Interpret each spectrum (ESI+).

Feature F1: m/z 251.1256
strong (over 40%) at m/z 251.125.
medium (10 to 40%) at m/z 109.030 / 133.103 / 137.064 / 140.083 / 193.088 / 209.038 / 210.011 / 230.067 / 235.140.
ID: Ion formula probably C12H20NaO4+. Some main peaks are unassigned, so the spectrum may be mixed. RT = 82 s

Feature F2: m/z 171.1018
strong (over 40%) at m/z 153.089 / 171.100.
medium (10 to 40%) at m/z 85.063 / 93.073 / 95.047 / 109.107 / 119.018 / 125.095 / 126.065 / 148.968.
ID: Likely formula C9H14O3 ([M+H]+, ion C9H15O3+). Some main peaks are unassigned, so the spectrum may be mixed. RT = 84 s

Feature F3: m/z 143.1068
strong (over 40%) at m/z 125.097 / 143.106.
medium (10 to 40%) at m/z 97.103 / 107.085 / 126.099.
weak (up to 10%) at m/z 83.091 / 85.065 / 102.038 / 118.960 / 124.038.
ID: Likely formula C8H14O2 ([M+H]+, ion C8H15O2+). RT = 85 s

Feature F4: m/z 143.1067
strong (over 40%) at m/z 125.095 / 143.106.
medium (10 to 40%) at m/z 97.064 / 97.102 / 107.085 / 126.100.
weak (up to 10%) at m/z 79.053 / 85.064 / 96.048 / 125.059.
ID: Likely formula C8H14O2 ([M+H]+, ion C8H15O2+). This scan alone may not settle the call. RT = 86 s.
Fragment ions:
85.064 C5H9O+ loss of C3H6O
97.102 C7H13+ loss of CH2O2
107.085 C8H11+ loss of 2 H2O
125.095 C8H13O+ loss of H2O
143.106 C8H15O2+ precursor

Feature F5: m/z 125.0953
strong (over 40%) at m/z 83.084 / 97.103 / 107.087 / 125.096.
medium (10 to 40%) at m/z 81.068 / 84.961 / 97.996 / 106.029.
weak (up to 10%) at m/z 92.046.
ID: Ion formula probably C8H13O+. Another ion of the same compound would help confirm this. RT = 87 s

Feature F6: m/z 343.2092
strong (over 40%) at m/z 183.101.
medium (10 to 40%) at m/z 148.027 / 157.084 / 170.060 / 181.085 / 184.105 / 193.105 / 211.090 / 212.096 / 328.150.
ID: No formula scored well. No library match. RT = 87 s

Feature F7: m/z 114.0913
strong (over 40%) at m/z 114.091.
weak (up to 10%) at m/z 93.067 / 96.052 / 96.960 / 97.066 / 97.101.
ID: Ion formula C6H12NO+; adduct and structure open. RT = 87 s

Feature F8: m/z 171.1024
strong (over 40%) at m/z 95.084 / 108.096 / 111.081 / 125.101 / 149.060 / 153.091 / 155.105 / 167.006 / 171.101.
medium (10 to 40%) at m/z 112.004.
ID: Likely formula C9H14O3 ([M+H]+, ion C9H15O3+). Some main peaks are unassigned, so the spectrum may be mixed. RT = 89 s

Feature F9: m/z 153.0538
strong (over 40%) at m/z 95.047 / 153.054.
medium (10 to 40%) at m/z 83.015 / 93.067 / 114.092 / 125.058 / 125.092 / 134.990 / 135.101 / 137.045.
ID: Ion formula probably C8H9O3+. This scan alone may not settle the call. Some main peaks are unassigned, so the spectrum may be mixed. RT = 92 s

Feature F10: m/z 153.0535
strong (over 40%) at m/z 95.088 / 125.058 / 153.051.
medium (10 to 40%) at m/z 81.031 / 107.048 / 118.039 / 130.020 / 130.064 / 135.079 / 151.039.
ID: Losses from the precursor: CO to 125.058, CH2O2 to 107.048. No formula scored well. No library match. RT = 93 s

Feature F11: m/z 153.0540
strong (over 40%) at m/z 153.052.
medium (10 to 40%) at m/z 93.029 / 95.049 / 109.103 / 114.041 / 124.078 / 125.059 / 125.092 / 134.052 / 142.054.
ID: Losses from the precursor: CO to 125.059. No formula scored well. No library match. RT = 95 s

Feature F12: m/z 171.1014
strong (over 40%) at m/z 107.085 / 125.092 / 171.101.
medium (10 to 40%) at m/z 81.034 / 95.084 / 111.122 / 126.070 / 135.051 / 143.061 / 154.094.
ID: Ion formula probably C9H15O3+. Some main peaks are unassigned, so the spectrum may be mixed. RT = 97 s

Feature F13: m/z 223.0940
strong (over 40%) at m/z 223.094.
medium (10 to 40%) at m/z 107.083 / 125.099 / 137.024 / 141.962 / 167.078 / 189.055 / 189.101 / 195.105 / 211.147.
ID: Ion formula probably C10H16NaO4+. Another ion of the same compound would help confirm this. Some main peaks are unassigned, so the spectrum may be mixed. RT = 97 s

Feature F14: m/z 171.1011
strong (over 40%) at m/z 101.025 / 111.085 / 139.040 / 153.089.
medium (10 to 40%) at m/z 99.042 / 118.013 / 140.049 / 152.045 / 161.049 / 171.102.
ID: Ion formula probably C9H15O3+. Some main peaks are unassigned, so the spectrum may be mixed. RT = 100 s

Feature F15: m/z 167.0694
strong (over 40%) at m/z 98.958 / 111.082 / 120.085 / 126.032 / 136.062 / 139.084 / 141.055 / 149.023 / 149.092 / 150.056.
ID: No formula scored well. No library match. RT = 100 s

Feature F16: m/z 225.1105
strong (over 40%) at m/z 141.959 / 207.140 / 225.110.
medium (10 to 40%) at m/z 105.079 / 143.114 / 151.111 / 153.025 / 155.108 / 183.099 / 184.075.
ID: Losses from the precursor: C2H2O to 183.099, C2H2O3 to 151.111. Small ions: 155.108 C9H15O2+. No formula scored well. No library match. RT = 110 s

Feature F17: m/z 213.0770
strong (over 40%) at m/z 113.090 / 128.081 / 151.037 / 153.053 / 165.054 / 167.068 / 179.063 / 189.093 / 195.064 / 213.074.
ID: Ion formula probably C10H13O5+. Some main peaks are unassigned, so the spectrum may be mixed. RT = 110 s

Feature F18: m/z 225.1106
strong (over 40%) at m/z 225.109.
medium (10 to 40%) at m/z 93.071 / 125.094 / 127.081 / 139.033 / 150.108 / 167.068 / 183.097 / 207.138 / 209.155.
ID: No formula scored well. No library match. RT = 112 s

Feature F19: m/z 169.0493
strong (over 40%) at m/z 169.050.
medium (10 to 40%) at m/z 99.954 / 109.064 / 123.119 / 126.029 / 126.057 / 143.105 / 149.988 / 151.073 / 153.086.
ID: Ion formula C8H9O4+; adduct and structure open. This scan alone may not settle the call. Some main peaks are unassigned, so the spectrum may be mixed. RT = 113 s

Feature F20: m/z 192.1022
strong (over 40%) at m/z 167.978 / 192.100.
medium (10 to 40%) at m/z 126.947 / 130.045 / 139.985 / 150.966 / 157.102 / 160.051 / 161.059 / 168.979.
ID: Losses from the precursor: CH5N to 161.059. No formula scored well. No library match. RT = 116 s

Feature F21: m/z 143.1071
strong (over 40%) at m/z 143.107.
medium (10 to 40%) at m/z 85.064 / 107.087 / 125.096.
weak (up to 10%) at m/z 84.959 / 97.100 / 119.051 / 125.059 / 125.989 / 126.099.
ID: Ion formula C8H15O2+; adduct and structure open. This scan alone may not settle the call. RT = 120 s

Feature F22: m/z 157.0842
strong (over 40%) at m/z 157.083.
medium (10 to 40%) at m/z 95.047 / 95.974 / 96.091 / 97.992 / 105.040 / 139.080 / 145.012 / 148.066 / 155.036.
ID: Ion formula probably C6H14NaO3+. Another ion of the same compound would help confirm this. RT = 120 s

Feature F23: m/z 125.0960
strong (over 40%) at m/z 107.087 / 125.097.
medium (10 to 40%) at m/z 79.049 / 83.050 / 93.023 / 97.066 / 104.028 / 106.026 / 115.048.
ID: Likely formula C8H12O ([M+H]+, ion C8H13O+). RT = 121 s

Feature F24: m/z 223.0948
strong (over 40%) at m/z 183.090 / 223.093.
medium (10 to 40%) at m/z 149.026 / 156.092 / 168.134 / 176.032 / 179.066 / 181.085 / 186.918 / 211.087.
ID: Ion formula probably C10H16NaO4+. This scan alone may not settle the call. Some main peaks are unassigned, so the spectrum may be mixed. RT = 123 s

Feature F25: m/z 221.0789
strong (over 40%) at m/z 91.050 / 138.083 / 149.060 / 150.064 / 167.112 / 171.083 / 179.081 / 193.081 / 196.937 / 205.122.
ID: Ion formula probably C10H14NaO4+. Another ion of the same compound would help confirm this. Some main peaks are unassigned, so the spectrum may be mixed. RT = 125 s

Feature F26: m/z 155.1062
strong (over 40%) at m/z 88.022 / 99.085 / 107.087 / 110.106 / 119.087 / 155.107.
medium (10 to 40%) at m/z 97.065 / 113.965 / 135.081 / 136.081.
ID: Ion formula C9H15O2+; adduct and structure open. RT = 127 s

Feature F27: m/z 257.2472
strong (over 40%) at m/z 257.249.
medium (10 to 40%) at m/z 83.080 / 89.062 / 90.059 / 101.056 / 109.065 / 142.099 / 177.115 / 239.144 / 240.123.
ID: Ion formula probably C16H33O2+. Some main peaks are unassigned, so the spectrum may be mixed. RT = 128 s

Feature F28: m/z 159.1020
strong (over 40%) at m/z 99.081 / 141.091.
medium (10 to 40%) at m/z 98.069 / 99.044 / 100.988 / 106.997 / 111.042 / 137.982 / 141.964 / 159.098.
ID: Ion formula C8H15O3+; adduct and structure open. Some main peaks are unassigned, so the spectrum may be mixed. RT = 129 s

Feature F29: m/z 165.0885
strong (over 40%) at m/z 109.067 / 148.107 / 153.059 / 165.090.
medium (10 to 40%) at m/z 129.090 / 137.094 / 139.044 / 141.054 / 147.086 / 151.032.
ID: Losses from the precursor: CO to 137.094. No formula scored well. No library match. RT = 133 s

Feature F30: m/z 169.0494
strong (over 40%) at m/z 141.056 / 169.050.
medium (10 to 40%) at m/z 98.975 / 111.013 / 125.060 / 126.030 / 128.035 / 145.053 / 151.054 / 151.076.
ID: Ion formula C8H9O4+; adduct and structure open. RT = 134 s

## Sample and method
Source: Homo sapiens
Acquired on: maXis
Study design: MS/MS data were collected from the skin of people living in towns and from surfaces in their homes (walls and floors of living room, bedroom, kitchen and bathroom). The study looks at how urbanization and house features shape the chemistry of skin and the built environment.
Sample: material: house floor surface swab
Study: Amazon urbanization skin and environmental samples
Keywords: Amazon, skin, environment, urbanization
MassIVE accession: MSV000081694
